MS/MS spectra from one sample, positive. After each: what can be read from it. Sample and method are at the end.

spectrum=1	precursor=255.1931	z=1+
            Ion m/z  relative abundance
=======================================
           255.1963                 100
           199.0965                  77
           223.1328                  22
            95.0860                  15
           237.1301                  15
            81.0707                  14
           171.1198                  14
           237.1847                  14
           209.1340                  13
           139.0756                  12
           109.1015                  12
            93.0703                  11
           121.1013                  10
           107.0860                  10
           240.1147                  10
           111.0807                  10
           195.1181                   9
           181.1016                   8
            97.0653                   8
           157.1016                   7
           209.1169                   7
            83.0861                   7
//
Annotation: Best ion formula, uncertain: C15H27O3+. Eluted at 600 s.

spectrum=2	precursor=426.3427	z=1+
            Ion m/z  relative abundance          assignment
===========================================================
            89.0604                 100           C4H9O2+
           133.0862                  52          C6H13O3+
           409.3164                  20 C21H45O7+ loss of NH3
            85.1019                  17            C6H13+
           283.1753                  16         C12H27O7+
           177.1125                  15          C8H17O4+
           215.2007                   9         C13H27O2+
           259.2272                   3
           195.1223                   3
           171.1743                   3
           239.1495                   2
           127.1485                   2
            87.0447                   2
//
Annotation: [M+NH4]+ of C21H44O7; best candidate, uncertain: CCCCCCCCCOCCOCCOCCOCCOCCOCCO. Likely class: Organooxygen compounds. Eluted at 601 s.
Structure candidates for C21H44O7 [M+NH4]+, most likely first: CCCCCCCCCOCCOCCOCCOCCOCCOCCO: 66% | something else: 34%

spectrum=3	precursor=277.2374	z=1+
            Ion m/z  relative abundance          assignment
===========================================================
            89.0603                 100
           165.0549                  51
           147.0442                  37
           151.0967                  29          C6H15O4+
           221.1174                  29
            85.1018                  22            C6H13+
           133.0862                  17
           203.1071                  16
           259.1711                   8
           259.2048                   6
           119.0861                   5            C9H11+
           217.1229                   5
           217.1591                   5
           107.0706                   4          C4H11O3+
            83.0863                   4            C6H11+
           145.1016                   4
           147.1169                   4
           133.1018                   4
           171.1169                   4
           105.0702                   3
           157.1015                   3
            81.0704                   3
//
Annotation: [M+H]+ of C15H32O4; best candidate, uncertain: 2-[2-(2-nonoxyethoxy)ethoxy]ethanol, CCCCCCCCCOCCOCCOCCO. Likely class: Organooxygen compounds. Eluted at 601 s.
Structure candidates for C15H32O4 [M+H]+, most likely first: 2-[2-(2-nonoxyethoxy)ethoxy]ethanol, CCCCCCCCCOCCOCCOCCO: 59% | something else: 41%

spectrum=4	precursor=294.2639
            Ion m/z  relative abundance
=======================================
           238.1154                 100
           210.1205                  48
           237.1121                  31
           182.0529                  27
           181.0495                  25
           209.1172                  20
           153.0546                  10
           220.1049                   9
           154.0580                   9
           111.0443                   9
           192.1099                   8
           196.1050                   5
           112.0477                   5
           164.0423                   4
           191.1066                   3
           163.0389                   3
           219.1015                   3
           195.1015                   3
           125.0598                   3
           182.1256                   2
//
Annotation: Likely formula C15H32O4 ([M+NH4]+, ion C15H36NO4+). Some main peaks are unassigned, so the spectrum may be mixed. Eluted at 602 s.

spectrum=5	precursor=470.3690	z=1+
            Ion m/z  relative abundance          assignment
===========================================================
            89.0604                 100           C4H9O2+
           133.0862                  51          C6H13O3+
            85.1018                  21            C6H13+
           107.0859                  12            C8H11+
           121.1014                  11            C9H13+
           177.1118                  11          C8H17O4+
           327.2010                  11
           215.2011                  10         C13H27O2+
           453.3432                   9 C23H49O8+ loss of NH3
           109.0652                   9            C7H9O+
           109.1016                   8            C8H13+
           123.0808                   8           C8H11O+
           161.0965                   8          C11H13O+
           104.1076                   8
           159.1171                   7           C12H15+
           141.0914                   7          C8H13O2+
           147.1174                   7           C11H15+
           189.1271                   7
           145.1011                   7           C11H13+
            87.0443                   6           C4H7O2+
           175.0752                   6         C11H11O2+
           339.1963                   6
//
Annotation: [M+NH4]+ of C23H48O8; a weak lead is CCCCCCCCCOCCOCCOCCOCCOCCOCCOCCO or something close to it. Likely class: Organooxygen compounds. Eluted at 602 s.
Structure candidates for C23H48O8 [M+NH4]+, most likely first: CCCCCCCCCOCCOCCOCCOCCOCCOCCOCCO: 27% | something else: 73%

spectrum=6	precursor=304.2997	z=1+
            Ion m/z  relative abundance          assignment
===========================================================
           304.3000                 100         precursor
            91.0548                  50             C7H7+
           212.2374                  28 C14H30N+ loss of C7H8
//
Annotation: Benzododecinium, CCCCCCCCCCCC[N+](C)(C)Cc1ccccc1 or a close isomer (C21H38N, [M]+). Likely class: Benzene and substituted derivatives. Eluted at 602 s.
Structure candidates for C21H38N [M]+, most likely first: Benzododecinium, CCCCCCCCCCCC[N+](C)(C)Cc1ccccc1: 97% | something else: 3%

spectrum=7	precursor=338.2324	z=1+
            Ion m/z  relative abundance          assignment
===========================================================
           237.1124                 100         C13H17O4+
            89.0604                  53
           293.1748                  25
           321.2651                  22
           195.1229                  20
           133.0862                  18
           209.1178                  16         C12H17O3+
           181.0498                  12           C9H9O4+
            85.1017                  11            C6H13+
            91.0549                   9             C7H7+
           250.1079                   8
           303.1965                   7 C19H27O3+ loss of H2O + NH3
           177.1132                   6
           321.1705                   6
           321.2061                   6
            95.0862                   6            C7H11+
            81.0707                   5             C6H9+
           321.1353                   4
           151.0967                   4          C6H15O4+
           289.1795                   4
           205.1223                   4
           261.1497                   4
//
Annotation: Likely formula C19H28O4 ([M+NH4]+, ion C19H32NO4+). Eluted at 603 s.

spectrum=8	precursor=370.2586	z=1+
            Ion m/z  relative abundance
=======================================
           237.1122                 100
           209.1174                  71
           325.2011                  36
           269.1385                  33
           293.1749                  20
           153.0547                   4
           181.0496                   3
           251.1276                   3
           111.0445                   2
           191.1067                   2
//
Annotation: Best ion formula, uncertain: C20H36NO5+. Eluted at 604 s.

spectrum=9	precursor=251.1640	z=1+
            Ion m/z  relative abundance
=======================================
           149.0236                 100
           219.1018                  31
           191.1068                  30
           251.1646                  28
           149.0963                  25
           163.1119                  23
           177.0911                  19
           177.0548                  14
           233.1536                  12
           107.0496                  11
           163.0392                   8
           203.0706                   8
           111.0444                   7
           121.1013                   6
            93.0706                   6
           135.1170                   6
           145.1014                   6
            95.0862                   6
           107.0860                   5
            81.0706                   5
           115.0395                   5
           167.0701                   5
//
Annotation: Likely formula C15H22O3 ([M+H]+, ion C15H23O3+). Eluted at 604 s.

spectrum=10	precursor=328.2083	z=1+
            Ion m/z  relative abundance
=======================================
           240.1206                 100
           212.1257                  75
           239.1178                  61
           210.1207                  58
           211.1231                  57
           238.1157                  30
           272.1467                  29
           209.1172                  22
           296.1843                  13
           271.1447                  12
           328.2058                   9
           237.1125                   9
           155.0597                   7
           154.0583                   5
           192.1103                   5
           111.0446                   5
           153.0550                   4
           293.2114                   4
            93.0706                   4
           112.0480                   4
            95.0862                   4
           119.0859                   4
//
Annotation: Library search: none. No formula scored well. Mass differences fit CH4O to 296.1843, C4H8 to 272.1467. Eluted at 605 s.

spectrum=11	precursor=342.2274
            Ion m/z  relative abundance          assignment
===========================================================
           237.1123                 100
           209.1174                  72         C12H17O3+
           269.1385                  35 C14H21O5+ loss of C4H11N
           325.2022                  25 C18H29O5+ loss of NH3
           293.1750                  23 C17H25O4+ loss of CH7NO
           279.1963                  10 C17H27O3+ loss of CH5NO2
           191.1067                   6
           251.1270                   5
           181.0500                   5           C9H9O4+
           153.0550                   4           C8H9O3+
           207.1376                   4
           219.1019                   4
           111.0445                   4
           115.0394                   3
           223.1330                   2
            95.0859                   2
           275.1642                   2
           247.1702                   2
           177.0911                   2
           149.0963                   2
           181.1221                   2
           163.1115                   2
//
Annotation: Likely formula C18H28O5 ([M+NH4]+, ion C18H32NO5+). Eluted at 605 s.

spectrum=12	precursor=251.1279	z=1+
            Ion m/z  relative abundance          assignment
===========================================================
           149.0235                 100           C8H5O3+
           233.1904                  17
           177.0551                  16 C10H9O3+ loss of C4H10O
           149.0963                  15          C10H13O+
            95.0862                  14            C7H11+
           121.1016                  13            C9H13+
           233.1538                  13
           191.1066                  12 C12H15O2+ loss of C2H4O2
            81.0706                  11             C6H9+
           107.0859                  11            C8H11+
           177.0911                  10 C11H13O2+ loss of C3H6O2
           145.1012                  10           C11H13+
           219.1007                  10
           147.1171                  10           C11H15+
           135.1169                   9           C10H15+
           163.1120                   9 C11H15O+ loss of C3H4O3
            93.0706                   9             C7H9+
           173.1327                   8 C13H17+ loss of CH2O4
           215.1796                   8
           191.1791                   8
           159.1167                   8 C12H15+ loss of C2H4O4
           119.0858                   8            C9H11+
//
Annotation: Likely formula C14H18O4 ([M+H]+, ion C14H19O4+). This scan alone may not settle the call. Eluted at 605 s.
Structure candidates for C14H18O4 [M+H]+, most likely first: Dipropyl phthalate, CCCOC(=O)c1ccccc1C(=O)OCCC: 11% | Diisopropyl phthalate, CC(C)OC(=O)c1ccccc1C(=O)OC(C)C: 3% | something else: 86%

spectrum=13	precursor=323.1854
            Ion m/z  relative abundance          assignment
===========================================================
           323.1876                 100         precursor
           115.0394                  49           C5H7O3+
           291.1626                  38
           207.1012                  27
           305.1766                  25 C18H25O4+ loss of H2O
           239.1268                  21
           263.1663                  20
           245.1532                  18
            87.0448                  18           C4H7O2+
           123.0806                  17           C8H11O+
           107.0863                  17            C8H11+
            95.0861                  15            C7H11+
           109.1016                  15            C8H13+
           231.1384                  15 C15H19O2+ loss of C3H8O3
           133.1014                  14           C10H13+
           189.1280                  13          C13H17O+
           119.0858                  13            C9H11+
           179.1073                  12         C11H15O2+
            93.0703                  12             C7H9+
           121.1013                  12            C9H13+
           171.1173                  12           C13H15+
           157.1019                  12           C12H13+
//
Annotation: Best ion formula, uncertain: C18H27O5+. Eluted at 606 s.
Structure candidates for C18H26O5 [M+H]+, most likely first: C=C1CCC2C(C)(COC(C)=O)C(=O)CCC2(C)C1C(=O)OC: 18% | something else: 82%

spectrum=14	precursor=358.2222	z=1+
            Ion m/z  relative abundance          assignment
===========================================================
           215.1277                 100         C11H19O4+
            95.0863                  41            C7H11+
           123.0807                  38           C8H11O+
           253.1069                  36
           278.1907                  35
           183.1016                  27         C10H15O3+
            99.0445                  25           C5H7O2+
           109.1017                  25            C8H13+
           323.2003                  22
           305.2478                  21
            97.0651                  21            C6H9O+
            81.0705                  19             C6H9+
           281.1537                  18
           121.1011                  17            C9H13+
           341.2104                  16
           107.0861                  16            C8H11+
           165.0915                  16         C10H13O2+
           123.1171                  15            C9H15+
           235.1487                  14
           207.1010                  14
           304.1695                  14
           133.1015                  14           C10H13+
//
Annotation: Likely formula C18H28O6 ([M+NH4]+, ion C18H32NO6+). This scan alone may not settle the call. Eluted at 606 s.

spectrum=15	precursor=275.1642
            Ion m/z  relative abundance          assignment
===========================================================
           275.1651                 100         precursor
           215.1427                  40
           257.1537                  32 C17H21O2+ loss of H2O
           257.1907                  30
           173.0964                  29          C12H13O+
           173.1321                  29
           145.1015                  24           C11H13+
           219.1016                  24 C13H15O3+ loss of C4H8
           243.1370                  23
           159.0808                  23          C11H11O+
           107.0863                  23            C8H11+
           201.1275                  21 C14H17O+ loss of C3H6O2
           215.1072                  21 C14H15O2+ loss of C3H8O
           229.1590                  21 C16H21O+ loss of CH2O2
           159.1167                  20           C12H15+
           233.1535                  20
           119.0859                  19            C9H11+
           157.1007                  19
           187.1484                  19 C14H19+ loss of C3H4O3
           171.1165                  19
           133.1017                  17           C10H13+
            95.0862                  16            C7H11+
//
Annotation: The ion is C17H23O3+. Eluted at 607 s.

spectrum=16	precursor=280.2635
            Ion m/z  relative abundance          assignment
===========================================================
            95.0861                 100            C7H11+
            81.0706                  87             C6H9+
           263.2372                  62 C18H31O+ loss of NH3
           245.2265                  61 C18H29+ loss of H2O + NH3
           109.1016                  60            C8H13+
            83.0862                  45            C6H11+
           280.2633                  41         precursor
           133.1015                  37           C10H13+
            97.1018                  36            C7H13+
           123.1172                  33            C9H15+
           121.1016                  28            C9H13+
           119.0859                  26            C9H11+
           161.1326                  25
           147.1170                  25           C11H15+
            93.0705                  24             C7H9+
           135.1172                  24           C10H15+
           107.0860                  23            C8H11+
           105.0704                  18             C8H9+
           175.1484                  18
           149.1326                  17           C11H17+
           163.1482                  17           C12H19+
           137.1326                  16           C10H17+
//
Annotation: Likely the lipid FA 18:2 amide (C18H33NO, [M+H]+). Eluted at 608 s.

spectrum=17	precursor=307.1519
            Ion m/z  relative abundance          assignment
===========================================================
           279.1960                 100
           307.1525                  79         precursor
           275.1645                  46
           161.1327                  39           C12H17+
            95.0861                  30            C7H11+
            81.0706                  28             C6H9+
           145.1011                  27           C11H13+
           119.0859                  27            C9H11+
           289.2167                  27
           109.1016                  27            C8H13+
           159.1169                  27           C12H15+
           121.1015                  27            C9H13+
           135.1167                  23           C10H15+
           107.0862                  22            C8H11+
            93.0706                  21             C7H9+
           105.0703                  21             C8H9+
           147.1167                  21           C11H15+
           247.1701                  21
            85.0654                  21            C5H9O+
           173.1321                  20
           133.1013                  20           C10H13+
           233.1534                  16
//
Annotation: Likely formula C15H24O5 ([M+Na]+, ion C15H24NaO5+). Eluted at 609 s.

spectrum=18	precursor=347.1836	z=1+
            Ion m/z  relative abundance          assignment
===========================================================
           347.1840                 100         precursor
           147.1169                  16           C11H15+
           329.2123                  12
           159.1174                  10           C12H15+
           119.0861                   9            C9H11+
            95.0862                   9            C7H11+
           107.0858                   9            C8H11+
           109.1016                   8            C8H13+
           121.1014                   7            C9H13+
           157.1017                   7           C12H13+
           227.1442                   7          C16H19O+
           287.1653                   7 C18H23O3+ loss of H5NaO2
           171.1173                   6           C13H15+
           245.1544                   6         C16H21O2+
           133.1015                   6           C10H13+
           227.1071                   6         C15H15O2+
           145.1018                   6           C11H13+
           273.1490                   6 C17H21O3+ loss of CH7NaO2
           161.0963                   6          C11H13O+
           173.1329                   6           C13H17+
           287.2018                   6
           201.1273                   5          C14H17O+
//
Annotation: Likely formula C18H28O5 ([M+Na]+, ion C18H28NaO5+). This scan alone may not settle the call. Eluted at 610 s.

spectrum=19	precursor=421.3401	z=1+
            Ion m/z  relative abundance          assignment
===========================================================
           421.3403                 100         precursor
           363.3354                  54 C21H44N2NaO+ loss of C2H2O2
           126.0530                  46        C4H9NNaO2+
           318.2773                  37       C19H37NNaO+
           296.2939                  21
           109.1017                  13            C8H13+
           119.0862                  12            C9H11+
           109.0654                   9            C7H9O+
           107.0860                   9            C8H11+
           171.1175                   9           C13H15+
            95.0864                   9            C7H11+
           121.1016                   9            C9H13+
            93.0705                   8             C7H9+
           383.2241                   7
           131.0856                   7           C10H11+
           385.1990                   7
           183.1174                   7           C14H15+
           137.0968                   7           C9H13O+
           133.1013                   7           C10H13+
           135.1173                   7           C10H15+
           123.0810                   6           C8H11O+
           145.1022                   6           C11H13+
//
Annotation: [M+Na]+ of C23H46N2O3; a weak lead is pendecamaine, CCCCCCCCCCCCCCCC(=O)NCCC[N+](C)(C)CC(=O)[O-] or something close to it. Likely class: Carboxylic acids and derivatives. This ion alone may not settle the call. Eluted at 611 s.

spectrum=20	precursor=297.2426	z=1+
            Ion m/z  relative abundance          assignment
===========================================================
           109.1016                 100            C8H13+
           279.2320                  89
           137.0963                  48           C9H13O+
           149.1326                  44           C11H17+
            95.0861                  35            C7H11+
           123.1171                  26            C9H15+
           121.1015                  24            C9H13+
           233.2265                  22 C17H29+ loss of CH2O2 + H2O
           261.2215                  19 C18H29O+ loss of 2 H2O
           139.1119                  18           C9H15O+
           203.1796                  18 C15H23+ loss of C3H10O3
           135.1170                  16           C10H15+
           107.0860                  16            C8H11+
            81.0706                  15             C6H9+
           111.0808                  14           C7H11O+
           137.1325                  14           C10H17+
           151.1482                  14           C11H19+
           243.2108                  13 C18H27+ loss of 3 H2O
            83.0862                  11            C6H11+
           111.1172                  11            C8H15+
           173.1325                  11
           151.1120                  10          C10H15O+
//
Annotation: Likely formula C18H32O3 ([M+H]+, ion C18H33O3+). Eluted at 613 s.

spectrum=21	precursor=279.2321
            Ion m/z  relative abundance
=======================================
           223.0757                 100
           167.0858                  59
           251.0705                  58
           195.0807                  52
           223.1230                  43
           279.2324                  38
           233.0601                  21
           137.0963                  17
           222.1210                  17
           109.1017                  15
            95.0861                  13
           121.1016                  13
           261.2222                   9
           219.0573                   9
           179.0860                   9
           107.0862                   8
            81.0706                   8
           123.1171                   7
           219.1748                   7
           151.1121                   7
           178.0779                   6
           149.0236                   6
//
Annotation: The ion is C18H31O2+. This scan alone may not settle the call. Some main peaks are unassigned, so the spectrum may be mixed. Eluted at 614 s.

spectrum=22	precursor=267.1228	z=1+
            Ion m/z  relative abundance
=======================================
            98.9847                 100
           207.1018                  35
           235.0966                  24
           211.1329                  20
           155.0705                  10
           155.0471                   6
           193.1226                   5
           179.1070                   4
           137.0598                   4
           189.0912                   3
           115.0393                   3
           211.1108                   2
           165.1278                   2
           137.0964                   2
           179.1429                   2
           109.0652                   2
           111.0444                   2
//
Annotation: Best ion formula, uncertain: C14H19O5+. Some main peaks are unassigned, so the spectrum may be mixed. Eluted at 614 s.

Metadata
Source given for the study: environmental samples
Instrument: Q Exactive
Preparation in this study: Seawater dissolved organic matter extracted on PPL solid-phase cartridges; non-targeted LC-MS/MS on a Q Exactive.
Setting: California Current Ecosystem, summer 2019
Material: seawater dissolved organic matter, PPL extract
Extract: PPL solid-phase extraction
Study: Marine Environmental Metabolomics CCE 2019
